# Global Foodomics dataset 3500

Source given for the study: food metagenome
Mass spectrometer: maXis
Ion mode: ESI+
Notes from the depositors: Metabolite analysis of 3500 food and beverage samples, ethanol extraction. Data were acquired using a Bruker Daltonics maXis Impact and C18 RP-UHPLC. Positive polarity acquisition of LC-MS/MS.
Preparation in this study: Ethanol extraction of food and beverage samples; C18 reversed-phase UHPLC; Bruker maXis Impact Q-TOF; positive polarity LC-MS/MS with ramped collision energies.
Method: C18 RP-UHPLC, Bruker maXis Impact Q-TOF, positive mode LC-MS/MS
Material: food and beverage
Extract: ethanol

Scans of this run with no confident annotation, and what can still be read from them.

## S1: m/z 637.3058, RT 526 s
• 581.2431 : 100 C29H43O8P2+ (C4H8 lost)
• 393.0866 : 42 C15H23O8P2+
• 337.0244 : 41 C11H15O8P2+
• 582.2462 : 38
• 525.1799 : 36 C25H35O8P2+
• 637.3062 : 28 C33H51O8P2+ precursor
• 526.1839 : 14
• 147.1172 : 12 C11H15+
• 394.0926 : 8
• 469.1188 : 8 C21H27O8P2+
• 583.2491 : 7
• 239.0465 : 7 C11H12O4P+
• 338.0258 : 5
• 295.1098 : 3
• 470.1196 : 2
• 513.3542 : 2
Annotation: Ion formula probably C33H51O8P2+.
Chance of each structure for C33H50O8P2 [M+H]+: CC(C)(C)c1ccc(OP2(=O)OCC3(CO2)COP(=O)(Oc2ccc(C(C)(C)C)cc2C(C)(C)C)OC3)c(C(C)(C)C)c1, p=0.47; not listed, p=0.53

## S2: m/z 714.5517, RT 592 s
• 262.2529 : 100 C18H32N+
• 516.4780 : 25 C34H62NO2+
• 263.2556 : 22
• 534.4892 : 19 C34H64NO3+
• 280.2632 : 14 C18H34NO+
• 517.4810 : 11
• 250.2534 : 10 C17H32N+
• 518.4902 : 9
• 535.4928 : 8
• 696.5391 : 7 C40H74NO8+ (H2O lost)
• 245.2300 : 6
• 272.2586 : 5 C16H34NO2+
• 504.4787 : 5 C33H62NO2+
• 697.5459 : 4
• 233.2287 : 4
• 505.4788 : 3
• 281.2643 : 2
• 273.2647 : 2
Annotation: A weak lead: HexCer 34:2;O3, C40H75NO9, [M+H]+.

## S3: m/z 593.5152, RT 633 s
• 313.2749 : 100 C19H37O3+
• 337.2741 : 80 C21H37O3+
• 314.2777 : 24
• 575.5029 : 24 C37H67O4+ (H2O lost)
• 338.2803 : 20
• 263.2365 : 15 C18H31O+
• 239.2357 : 12
• 576.5088 : 10
• 109.0995 : 9
• 81.0706 : 7 C6H9+
• 245.2264 : 6 C18H29+
• 257.2504 : 6
• 133.1031 : 5
• 123.1173 : 4 C9H15+
• 137.1306 : 4
• 135.1194 : 4
• 264.2415 : 3
• 577.5113 : 3
Annotation: Ion formula probably C37H69O5+.

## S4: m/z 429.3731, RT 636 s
• 165.0908 : 100 C10H13O2+
• 191.1080 : 24
• 149.0970 : 23 C10H13O+
• 429.3733 : 23 C29H49O2+ precursor
• 163.1136 : 21
• 205.1223 : 21 C13H17O2+
• 177.0926 : 15
• 166.0925 : 10
• 219.1351 : 9
• 184.8906 : 7
• 233.1543 : 7 C15H21O2+
• 175.1120 : 7 C12H15O+
• 189.1268 : 6 C13H17O+
• 201.1264 : 5
Annotation: Composition C29H49O2+; not identified further. Likely class: Prenol lipids. A better scan would help confirm this.
Chance of each structure for C29H48O2 [M+H]+: C=C(C)CCCC(C)CCCC(C)CCCC1(C)CCc2c(C)c(O)c(C)c(C)c2O1, p=0.30; C=C(C)C(CCC(C)CCCC(C)C)CCC1(C)CCc2c(C)c(O)c(C)c(C)c2O1, p=0.03; not listed, p=0.67

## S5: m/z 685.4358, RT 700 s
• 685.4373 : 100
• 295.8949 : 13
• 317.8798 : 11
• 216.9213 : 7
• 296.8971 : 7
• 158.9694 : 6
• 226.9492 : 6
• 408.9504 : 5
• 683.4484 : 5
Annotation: Composition C42H63NaO4P+; not identified further. This ion alone may not settle the call.

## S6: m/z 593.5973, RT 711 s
• 310.3111 : 100 C20H40NO+
• 327.3374 : 29 C20H43N2O+
• 311.3123 : 23
• 309.3247 : 13
• 328.3406 : 11
• 593.6028 : 11 C38H77N2O2+ precursor
• 312.3185 : 6
• 195.9712 : 6
• 368.9502 : 6
• 226.9530 : 5
• 158.9617 : 4
Annotation: [M+H]+ of C38H76N2O2; a weak lead is CCCCCCCCCCCCCCCCCC(=O)NCCNC(=O)CCCCCCCCCCCCCCCCC or something close to it. A better scan would help confirm this.
Chance of each structure for C38H76N2O2 [M+H]+: CCCCCCCCCCCCCCCCCC(=O)NCCNC(=O)CCCCCCCCCCCCCCCCC, p=0.68; not listed, p=0.32

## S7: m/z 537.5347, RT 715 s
• 282.2797 : 100 C18H36NO+
• 283.2815 : 26
• 299.3046 : 22 C18H39N2O+
• 281.2977 : 16
• 300.3067 : 5
• 284.2885 : 3
• 537.5406 : 2 C34H69N2O2+ precursor
• 82.9461 : 2
Annotation: [M+H]+ of C34H68N2O2; a weak lead is N-[2-(hexadecanoylamino)ethyl]hexadecanamide, CCCCCCCCCCCCCCCC(=O)NCCNC(=O)CCCCCCCCCCCCCCC or something close to it. Likely class: Fatty Acyls.
Chance of each structure for C34H68N2O2 [M+H]+: N-[2-(hexadecanoylamino)ethyl]hexadecanamide, CCCCCCCCCCCCCCCC(=O)NCCNC(=O)CCCCCCCCCCCCCCC, p=0.68; not listed, p=0.32

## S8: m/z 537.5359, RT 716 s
• 282.2799 : 100 C18H36NO+
• 283.2828 : 23
• 299.3057 : 21 C18H39N2O+
• 281.2949 : 14 C18H37N2+
• 300.3112 : 4
• 537.5375 : 3 C34H69N2O2+ precursor
Annotation: [M+H]+ of C34H68N2O2; a weak lead is N-[2-(hexadecanoylamino)ethyl]hexadecanamide, CCCCCCCCCCCCCCCC(=O)NCCNC(=O)CCCCCCCCCCCCCCC or something close to it. Likely class: Fatty Acyls.
Chance of each structure for C34H68N2O2 [M+H]+: N-[2-(hexadecanoylamino)ethyl]hexadecanamide, CCCCCCCCCCCCCCCC(=O)NCCNC(=O)CCCCCCCCCCCCCCC, p=0.68; not listed, p=0.32

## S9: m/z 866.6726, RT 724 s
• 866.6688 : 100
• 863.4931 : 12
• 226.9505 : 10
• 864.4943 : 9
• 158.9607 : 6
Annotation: Ion formula probably C48H93NNaO10+. This ion alone may not settle the call.
